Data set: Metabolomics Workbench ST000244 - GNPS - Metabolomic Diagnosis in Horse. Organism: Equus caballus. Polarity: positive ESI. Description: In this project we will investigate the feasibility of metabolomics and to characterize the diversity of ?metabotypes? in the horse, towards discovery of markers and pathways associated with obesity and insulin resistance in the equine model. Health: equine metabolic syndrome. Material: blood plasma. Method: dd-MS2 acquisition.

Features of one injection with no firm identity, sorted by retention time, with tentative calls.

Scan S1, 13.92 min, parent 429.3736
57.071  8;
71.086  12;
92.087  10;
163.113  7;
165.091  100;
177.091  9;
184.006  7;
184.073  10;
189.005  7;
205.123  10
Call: Best ion formula, uncertain: C29H49O2+.
Peak assignments: m/z 57.071 C4H9+; m/z 71.086 C5H11+; m/z 163.113 C11H15O+; m/z 165.091 C10H13O2+; m/z 177.091 C11H13O2+; m/z 205.123 C13H17O2+

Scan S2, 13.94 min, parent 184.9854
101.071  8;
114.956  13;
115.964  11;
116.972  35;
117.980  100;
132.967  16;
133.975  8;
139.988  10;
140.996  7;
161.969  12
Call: Likely inorganic or metal-containing ion.

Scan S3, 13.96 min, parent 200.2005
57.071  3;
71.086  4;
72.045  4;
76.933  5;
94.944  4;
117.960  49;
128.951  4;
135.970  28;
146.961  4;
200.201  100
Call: The ion is C12H26NO+.

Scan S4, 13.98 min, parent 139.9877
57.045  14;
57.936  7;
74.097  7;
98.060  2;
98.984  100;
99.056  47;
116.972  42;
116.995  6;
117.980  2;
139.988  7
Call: Unknown.

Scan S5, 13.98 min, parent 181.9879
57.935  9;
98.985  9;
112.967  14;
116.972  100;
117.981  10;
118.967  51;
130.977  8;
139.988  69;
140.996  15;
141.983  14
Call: Likely inorganic or metal-containing ion.

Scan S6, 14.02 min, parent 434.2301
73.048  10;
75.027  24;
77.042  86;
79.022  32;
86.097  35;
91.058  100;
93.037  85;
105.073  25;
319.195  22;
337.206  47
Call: By mass alone: 86.097 C5H12N+.

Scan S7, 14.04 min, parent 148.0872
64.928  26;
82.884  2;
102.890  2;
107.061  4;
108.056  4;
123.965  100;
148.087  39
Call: Best ion formula, uncertain: C8H10N3+. Another ion of the same compound would help confirm this. Some main peaks are unassigned, so the spectrum may be mixed.

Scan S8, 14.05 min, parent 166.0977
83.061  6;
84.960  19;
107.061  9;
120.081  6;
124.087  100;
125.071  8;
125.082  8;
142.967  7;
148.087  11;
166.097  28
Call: Likely formula C8H11N3O ([M+H]+, ion C8H12N3O+).
Peak assignments: m/z 83.061 C4H7N2+ loss of C4H5NO; m/z 107.061 C6H7N2+ loss of C2H5NO; m/z 124.087 C6H10N3+ loss of C2H2O; m/z 125.071 C6H9N2O+ loss of C2H3N; m/z 148.087 C8H10N3+ loss of H2O; m/z 166.097 C8H12N3O+ (precursor)

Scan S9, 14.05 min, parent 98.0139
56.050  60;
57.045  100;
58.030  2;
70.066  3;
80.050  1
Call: No confident match or formula.

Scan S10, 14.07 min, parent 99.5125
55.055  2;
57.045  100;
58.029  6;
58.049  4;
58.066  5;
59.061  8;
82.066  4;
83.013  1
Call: No annotation.

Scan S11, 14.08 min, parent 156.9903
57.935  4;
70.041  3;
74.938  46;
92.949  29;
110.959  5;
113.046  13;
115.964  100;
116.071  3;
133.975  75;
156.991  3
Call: Likely inorganic or metal-containing ion.

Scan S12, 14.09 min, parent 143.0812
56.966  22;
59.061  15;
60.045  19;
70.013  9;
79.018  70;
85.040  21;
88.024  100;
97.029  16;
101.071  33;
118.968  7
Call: Likely formula C6H10N2O2 ([M+H]+, ion C6H11N2O2+).
Chance of each structure for C6H10N2O2 [M+H]+: N-(1-acetamidoethenyl)acetamide, C=C(NC(C)=O)NC(C)=O 0.15; none of these 0.85
Peak assignments: m/z 59.061 C2H7N2+ loss of C4H4O2; m/z 60.045 C2H6NO+ loss of C4H5NO; m/z 79.018 C5H3O+ loss of CH8N2O; m/z 85.040 C3H5N2O+ loss of C3H6O; m/z 97.029 C5H5O2+ loss of CH6N2; m/z 101.071 C4H9N2O+ loss of C2H2O

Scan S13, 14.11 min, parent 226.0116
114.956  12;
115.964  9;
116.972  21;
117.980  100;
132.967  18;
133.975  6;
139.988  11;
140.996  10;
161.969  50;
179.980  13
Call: Likely inorganic or metal-containing ion.

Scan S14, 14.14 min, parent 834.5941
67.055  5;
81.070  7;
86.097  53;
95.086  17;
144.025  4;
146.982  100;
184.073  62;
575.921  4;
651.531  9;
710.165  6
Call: Best ion formula, uncertain: C46H86NNaO8P+. Class: Glycerophospholipids.
Peak assignments: m/z 67.055 C5H7+; m/z 81.070 C6H9+; m/z 86.097 C5H12N+; m/z 95.086 C7H11+; m/z 146.982 C2H5NaO4P+

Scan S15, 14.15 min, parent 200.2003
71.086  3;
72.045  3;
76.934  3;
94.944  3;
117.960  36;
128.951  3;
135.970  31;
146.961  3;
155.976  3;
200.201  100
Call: Best ion formula, uncertain: C12H26NO+.

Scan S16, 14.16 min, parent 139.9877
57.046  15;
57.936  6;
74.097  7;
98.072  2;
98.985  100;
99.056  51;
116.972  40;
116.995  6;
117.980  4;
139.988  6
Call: No confident match or formula.

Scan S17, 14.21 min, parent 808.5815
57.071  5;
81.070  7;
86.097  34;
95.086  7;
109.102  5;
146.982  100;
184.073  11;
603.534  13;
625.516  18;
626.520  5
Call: Likely formula C44H84NO8P ([M+Na]+, ion C44H84NNaO8P+). Class: Glycerophospholipids.
Peak assignments: m/z 57.071 C4H9+; m/z 81.070 C6H9+; m/z 86.097 C5H12N+; m/z 95.086 C7H11+; m/z 109.102 C8H13+; m/z 146.982 C2H5NaO4P+

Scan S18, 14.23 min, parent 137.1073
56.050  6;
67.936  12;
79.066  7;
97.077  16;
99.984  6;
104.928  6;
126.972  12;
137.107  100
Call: Likely formula C8H12N2 ([M+H]+, ion C8H13N2+).

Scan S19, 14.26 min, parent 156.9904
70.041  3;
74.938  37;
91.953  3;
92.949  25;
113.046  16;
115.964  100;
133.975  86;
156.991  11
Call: Likely inorganic or metal-containing ion.

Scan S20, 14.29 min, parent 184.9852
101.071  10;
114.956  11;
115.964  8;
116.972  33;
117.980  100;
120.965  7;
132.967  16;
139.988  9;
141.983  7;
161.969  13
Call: Likely inorganic or metal-containing ion.

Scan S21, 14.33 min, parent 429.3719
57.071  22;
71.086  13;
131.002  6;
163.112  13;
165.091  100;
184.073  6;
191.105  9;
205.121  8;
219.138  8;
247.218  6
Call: Best ion formula, uncertain: C29H49O2+.
Chance of each structure: Cc1c(C)c2c(c(C)c1O)CCC(C)(C=CCC(C)CCCC(C)CCCC(C)C)O2 as [M+H]+ 0.20; 13-hydroxy-alpha-tocopherol, Cc1c(C)c2c(c(C)c1O)CCC(C)(CCCC(C)CCCC(C)CCCC(C)CO)O2 as [M+H-H2O]+ 0.04; Cc1c(C)c2c(c(C)c1O)CCC(C)(CCCC(C)CCCC(C)CCCC(C)(C)O)O2 as [M+H-H2O]+ 0.03; Cc1c(C)c2c(c(C)c1O)CCC(C)(CCCC(C)CCCC(C)CCC1CC1C)O2 as [M+H]+ 0.03; none of these 0.70
Peak assignments: m/z 57.071 C4H9+; m/z 71.086 C5H11+; m/z 163.112 C11H15O+; m/z 165.091 C10H13O2+; m/z 219.138 C14H19O2+

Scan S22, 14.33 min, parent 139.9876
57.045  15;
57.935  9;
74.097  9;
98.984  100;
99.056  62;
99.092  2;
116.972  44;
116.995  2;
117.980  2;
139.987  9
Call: Unassigned.

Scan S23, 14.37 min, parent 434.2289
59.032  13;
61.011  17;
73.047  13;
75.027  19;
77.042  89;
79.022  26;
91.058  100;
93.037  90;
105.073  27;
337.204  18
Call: Ranked ion formulas (unconfirmed): C23H36N3OS2+, score 0.10.

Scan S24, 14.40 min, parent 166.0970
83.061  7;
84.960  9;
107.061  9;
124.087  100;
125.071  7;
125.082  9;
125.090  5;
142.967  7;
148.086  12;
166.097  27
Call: Likely formula C8H11N3O ([M+H]+, ion C8H12N3O+).
Peak assignments: m/z 83.061 C4H7N2+ loss of C4H5NO; m/z 107.061 C6H7N2+ loss of C2H5NO; m/z 124.087 C6H10N3+ loss of C2H2O; m/z 125.071 C6H9N2O+ loss of C2H3N; m/z 166.097 C8H12N3O+ (precursor)

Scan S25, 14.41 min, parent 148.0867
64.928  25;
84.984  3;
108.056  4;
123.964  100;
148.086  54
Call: The ion is C8H10N3+. Another ion of the same compound would help confirm this. Some main peaks are unassigned, so the spectrum may be mixed.

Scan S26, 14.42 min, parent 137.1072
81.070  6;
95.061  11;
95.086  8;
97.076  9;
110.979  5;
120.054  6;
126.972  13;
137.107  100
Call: Likely formula C8H12N2 ([M+H]+, ion C8H13N2+).
Chance of each structure for C8H12N2 [M+H]+: 2-cyclopropylpyrrolidine-1-carbonitrile, N#CN1CCCC1C1CC1 0.11; 2-methyl-6-azabicyclo[3.1.1]heptane-6-carbonitrile, CC1CCC2CC1N2C#N 0.03; none of these 0.86
Peak assignments: m/z 81.070 C6H9+ loss of C2H4N2; m/z 95.061 C5H7N2+ loss of C3H6; m/z 95.086 C7H11+ loss of CH2N2; m/z 97.076 C5H9N2+ loss of C3H4; m/z 137.107 C8H13N2+ (precursor)

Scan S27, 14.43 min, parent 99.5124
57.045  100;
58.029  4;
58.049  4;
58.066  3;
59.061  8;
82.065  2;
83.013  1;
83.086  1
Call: Unassigned.

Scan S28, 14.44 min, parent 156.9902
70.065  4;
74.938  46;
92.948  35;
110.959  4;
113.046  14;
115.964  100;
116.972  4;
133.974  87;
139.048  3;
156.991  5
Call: Likely inorganic or metal-containing ion.

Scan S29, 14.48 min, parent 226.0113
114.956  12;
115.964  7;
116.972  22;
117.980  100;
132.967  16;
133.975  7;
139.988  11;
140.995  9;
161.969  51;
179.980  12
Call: Likely inorganic or metal-containing ion.

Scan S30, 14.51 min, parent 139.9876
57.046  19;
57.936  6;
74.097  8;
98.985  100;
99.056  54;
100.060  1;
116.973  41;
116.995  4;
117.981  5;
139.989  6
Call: No annotation.

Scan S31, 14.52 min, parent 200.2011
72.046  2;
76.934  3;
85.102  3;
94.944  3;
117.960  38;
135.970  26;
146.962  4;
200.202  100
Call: The ion is C12H26NO+.

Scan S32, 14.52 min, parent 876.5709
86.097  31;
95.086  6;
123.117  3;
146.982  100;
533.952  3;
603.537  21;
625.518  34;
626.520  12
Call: By mass alone: 95.086 C7H11+, 86.097 C5H12N+.

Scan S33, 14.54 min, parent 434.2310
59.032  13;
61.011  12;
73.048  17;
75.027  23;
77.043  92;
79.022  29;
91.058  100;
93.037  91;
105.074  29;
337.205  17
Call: Ranked ion formulas (unconfirmed): C19H36N3O6S+, score 0.08.

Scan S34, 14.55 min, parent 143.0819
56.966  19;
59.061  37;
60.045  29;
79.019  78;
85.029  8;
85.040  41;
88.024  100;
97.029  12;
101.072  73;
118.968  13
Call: Likely formula C6H10N2O2 ([M+H]+, ion C6H11N2O2+).
Chance of each structure for C6H10N2O2 [M+H]+: N-(1-acetamidoethenyl)acetamide, C=C(NC(C)=O)NC(C)=O 0.15; none of these 0.85
Peak assignments: m/z 59.061 C2H7N2+ loss of C4H4O2; m/z 60.045 C2H6NO+ loss of C4H5NO; m/z 79.019 C5H3O+ loss of CH8N2O; m/z 85.029 C4H5O2+ loss of C2H6N2; m/z 85.040 C3H5N2O+ loss of C3H6O; m/z 97.029 C5H5O2+ loss of CH6N2; m/z 101.072 C4H9N2O+ loss of C2H2O
